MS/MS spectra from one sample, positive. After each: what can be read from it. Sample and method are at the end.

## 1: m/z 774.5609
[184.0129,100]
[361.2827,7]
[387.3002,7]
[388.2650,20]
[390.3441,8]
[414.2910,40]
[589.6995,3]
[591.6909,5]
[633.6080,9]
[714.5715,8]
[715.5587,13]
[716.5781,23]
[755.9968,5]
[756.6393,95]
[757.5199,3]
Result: A weak lead: PS 36:0, C42H82NO10P, [M+H-H2O]+. Confidence 0.66. Elutes at 3048 s.
Annotated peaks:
  387.3002 C22H44O3P+
  715.5587 C41H80O7P+ (loss of CHNO2)

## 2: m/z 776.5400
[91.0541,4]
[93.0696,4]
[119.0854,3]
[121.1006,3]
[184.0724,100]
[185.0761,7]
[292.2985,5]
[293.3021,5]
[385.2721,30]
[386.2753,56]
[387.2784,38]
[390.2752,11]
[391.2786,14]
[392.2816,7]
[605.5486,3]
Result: Tentative composition C41H79NO10P+. The call may need more than this one scan. Confidence 0.67. Elutes at 3110 s.
Annotated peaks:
  184.0724 C5H15NO4P+
  292.2985 C20H38N+
  385.2721 C25H37O3+
  390.2752 C20H41NO4P+
Structure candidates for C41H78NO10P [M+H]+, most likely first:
  CCCCCCCCCC=CCCCCCCCC(=O)NC(COP(=O)(O)OCC(O)COC(=O)CCCCCCCCCCCCCCC)C(=O)O, p=0.34
  not listed, p=0.66

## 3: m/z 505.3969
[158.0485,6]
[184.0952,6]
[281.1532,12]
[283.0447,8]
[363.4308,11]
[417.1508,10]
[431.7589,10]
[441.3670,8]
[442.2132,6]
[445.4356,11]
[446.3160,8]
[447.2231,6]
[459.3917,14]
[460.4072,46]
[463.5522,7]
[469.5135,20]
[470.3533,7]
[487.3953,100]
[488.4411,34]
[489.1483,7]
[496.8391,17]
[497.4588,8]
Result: Tentative composition C30H53N2O4+. Some main peaks are unassigned, so the spectrum may be mixed. Elutes at 2963 s.

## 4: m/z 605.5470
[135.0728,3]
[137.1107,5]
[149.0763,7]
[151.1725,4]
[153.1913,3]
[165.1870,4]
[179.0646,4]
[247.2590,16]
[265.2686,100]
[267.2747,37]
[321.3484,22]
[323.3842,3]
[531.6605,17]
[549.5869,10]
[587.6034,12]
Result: The ion is C39H73O4+. A better scan would help confirm this. Some main peaks are unassigned, so the spectrum may be mixed. Elutes at 2980 s.

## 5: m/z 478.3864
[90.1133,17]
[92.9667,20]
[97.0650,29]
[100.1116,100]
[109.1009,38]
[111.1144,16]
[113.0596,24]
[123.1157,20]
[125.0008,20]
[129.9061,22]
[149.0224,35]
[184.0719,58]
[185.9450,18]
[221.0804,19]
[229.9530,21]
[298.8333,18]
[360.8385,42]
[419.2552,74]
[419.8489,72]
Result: Low-mass fragments fit 123.1157 C9H15+, 113.0596 C6H9O2+, 109.1009 C8H13+, 100.1116 C6H14N+, 97.0650 C6H9O+. Elutes at 3113 s.

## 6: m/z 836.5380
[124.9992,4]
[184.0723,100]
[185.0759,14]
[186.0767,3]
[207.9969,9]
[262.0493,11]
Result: Ion C46H79NO10P+, likely [M+H]+ of C46H78NO10P; structure open. Class: Glycerophospholipids. Confidence 0.87. Elutes at 3054 s.
Annotated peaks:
  184.0723 C5H15NO4P+

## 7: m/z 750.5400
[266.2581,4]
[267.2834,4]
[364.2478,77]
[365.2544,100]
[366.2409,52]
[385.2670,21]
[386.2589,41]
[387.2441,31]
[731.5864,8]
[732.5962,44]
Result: Tentative composition C43H77NO7P+. Class: Glycerophospholipids. Confidence 0.73. Elutes at 3082 s.
Annotated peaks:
  364.2478 C21H34NO4+
  365.2544 C21H35NO4+•

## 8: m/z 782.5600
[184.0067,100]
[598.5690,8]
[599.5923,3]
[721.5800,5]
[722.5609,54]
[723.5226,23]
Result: Tentative composition C44H81NO8P+. Class: Glycerophospholipids. Confidence 0.84. Elutes at 3070 s.
Annotated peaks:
  722.5609 C43H79O6P+•

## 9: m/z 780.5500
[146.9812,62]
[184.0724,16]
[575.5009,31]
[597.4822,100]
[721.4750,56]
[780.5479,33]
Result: Ion C42H80NNaO8P+, likely [M+Na]+ of C42H80NO8P; structure open. Class: Glycerophospholipids. Confidence 0.83. Elutes at 3020 s.
Annotated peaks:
  146.9812 C2H5NaO4P+
  721.4750 C39H71NaO8P+ (loss of C3H9N)
  780.5479 C42H80NNaO8P+ precursor

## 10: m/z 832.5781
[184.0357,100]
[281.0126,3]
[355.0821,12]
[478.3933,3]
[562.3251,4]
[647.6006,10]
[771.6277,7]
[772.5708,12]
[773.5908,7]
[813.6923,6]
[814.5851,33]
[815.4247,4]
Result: Ion C48H83NO8P+, likely [M+H]+ of C48H82NO8P; structure open. A better scan would help confirm this. Confidence 0.70. Elutes at 2992 s.
Annotated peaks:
  184.0357 C4H11NO5P+

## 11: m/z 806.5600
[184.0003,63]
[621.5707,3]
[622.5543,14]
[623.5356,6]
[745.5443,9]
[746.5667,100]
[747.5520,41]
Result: Tentative composition C46H81NO8P+. Confidence 0.51. Elutes at 3011 s.
Annotated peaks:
  184.0003 C3H7NO6P+
  622.5543 C42H72NO2+
  747.5520 C44H78NO6P+•

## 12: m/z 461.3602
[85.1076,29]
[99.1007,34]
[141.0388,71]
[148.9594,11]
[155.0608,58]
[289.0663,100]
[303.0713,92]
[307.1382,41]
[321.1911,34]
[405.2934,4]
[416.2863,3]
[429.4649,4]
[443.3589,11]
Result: Tentative composition C29H49O4+. A better scan would help confirm this. Some main peaks are unassigned, so the spectrum may be mixed. Elutes at 3101 s.

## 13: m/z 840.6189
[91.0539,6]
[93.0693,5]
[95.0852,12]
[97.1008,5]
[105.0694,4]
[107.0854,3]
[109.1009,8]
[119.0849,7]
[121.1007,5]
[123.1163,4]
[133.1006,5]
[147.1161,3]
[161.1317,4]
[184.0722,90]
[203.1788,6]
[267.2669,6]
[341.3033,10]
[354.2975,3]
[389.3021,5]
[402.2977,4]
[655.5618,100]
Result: Low-mass fragments fit 121.1007 C9H13+, 119.0849 C9H11+, 109.1009 C8H13+, 97.1008 C7H13+, 95.0852 C7H11+, 91.0539 C7H7+. Elutes at 3027 s.

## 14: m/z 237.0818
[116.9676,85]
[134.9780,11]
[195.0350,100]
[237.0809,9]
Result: Reads as calcium adduct ion (CaC8H21O3S+). Confidence 0.93. Elutes at 3035 s.

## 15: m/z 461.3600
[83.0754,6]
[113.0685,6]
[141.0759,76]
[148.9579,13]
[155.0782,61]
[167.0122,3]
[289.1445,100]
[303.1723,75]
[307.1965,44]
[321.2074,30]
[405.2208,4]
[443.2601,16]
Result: Tentative composition C29H49O4+. A better scan would help confirm this. Some main peaks are unassigned, so the spectrum may be mixed. Elutes at 2965 s.

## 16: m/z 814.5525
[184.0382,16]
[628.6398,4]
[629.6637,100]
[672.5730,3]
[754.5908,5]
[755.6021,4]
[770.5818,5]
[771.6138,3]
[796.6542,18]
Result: Tentative composition C42H82NNaO10P+. Some main peaks are unassigned, so the spectrum may be mixed. Elutes at 2983 s.

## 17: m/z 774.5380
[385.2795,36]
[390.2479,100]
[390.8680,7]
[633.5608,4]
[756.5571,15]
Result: Tentative composition C45H77NO7P+. Elutes at 3107 s.

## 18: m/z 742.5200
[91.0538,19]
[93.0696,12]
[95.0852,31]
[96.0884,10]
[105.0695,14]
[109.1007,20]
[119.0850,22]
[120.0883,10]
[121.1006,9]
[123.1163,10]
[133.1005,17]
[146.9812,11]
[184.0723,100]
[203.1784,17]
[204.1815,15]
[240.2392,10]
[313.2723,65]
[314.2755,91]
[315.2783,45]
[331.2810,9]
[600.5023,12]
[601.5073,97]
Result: Low-mass fragments fit 133.1005 C10H13+, 123.1163 C9H15+, 121.1006 C9H13+, 119.0850 C9H11+, 109.1007 C8H13+, 105.0695 C8H9+, 95.0852 C7H11+, 93.0696 C7H9+, 91.0538 C7H7+. Elutes at 2999 s.

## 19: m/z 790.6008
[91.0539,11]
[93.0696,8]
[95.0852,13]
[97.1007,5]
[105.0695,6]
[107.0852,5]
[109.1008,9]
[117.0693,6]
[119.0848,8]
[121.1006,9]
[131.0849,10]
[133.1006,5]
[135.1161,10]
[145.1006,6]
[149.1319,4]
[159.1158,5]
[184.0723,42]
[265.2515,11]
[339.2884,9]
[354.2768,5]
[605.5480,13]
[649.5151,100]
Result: Low-mass fragments fit 145.1006 C11H13+, 135.1161 C10H15+, 131.0849 C10H11+, 121.1006 C9H13+, 119.0848 C9H11+, 117.0693 C9H9+, 109.1008 C8H13+, 107.0852 C8H11+, 105.0695 C8H9+, 97.1007 C7H13+, 95.0852 C7H11+, 93.0696 C7H9+, 91.0539 C7H7+. Elutes at 2996 s.

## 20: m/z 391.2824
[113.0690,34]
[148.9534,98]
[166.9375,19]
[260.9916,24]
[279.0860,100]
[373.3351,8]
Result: Tentative composition C24H39O4+. A better scan would help confirm this. Some main peaks are unassigned, so the spectrum may be mixed. Elutes at 3059 s.

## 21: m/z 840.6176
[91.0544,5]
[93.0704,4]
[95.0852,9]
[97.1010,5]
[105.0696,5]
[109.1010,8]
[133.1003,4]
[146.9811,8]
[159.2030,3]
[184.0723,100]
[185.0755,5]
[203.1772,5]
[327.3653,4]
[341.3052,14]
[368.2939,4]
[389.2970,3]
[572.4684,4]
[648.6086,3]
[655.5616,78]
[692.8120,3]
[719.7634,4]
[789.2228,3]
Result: Low-mass fragments fit 109.1010 C8H13+, 95.0852 C7H11+, 91.0544 C7H7+. Elutes at 2961 s.

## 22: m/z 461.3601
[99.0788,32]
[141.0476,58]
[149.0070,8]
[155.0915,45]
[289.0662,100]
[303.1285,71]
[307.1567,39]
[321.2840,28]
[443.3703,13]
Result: The ion is C29H49O4+. A better scan would help confirm this. Some main peaks are unassigned, so the spectrum may be mixed. Elutes at 3036 s.

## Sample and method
Organism: Mus musculus
Instrument: LTQ Orbitrap Velos
Method: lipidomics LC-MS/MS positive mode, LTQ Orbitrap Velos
Time: 1 days
Material: lung
Study: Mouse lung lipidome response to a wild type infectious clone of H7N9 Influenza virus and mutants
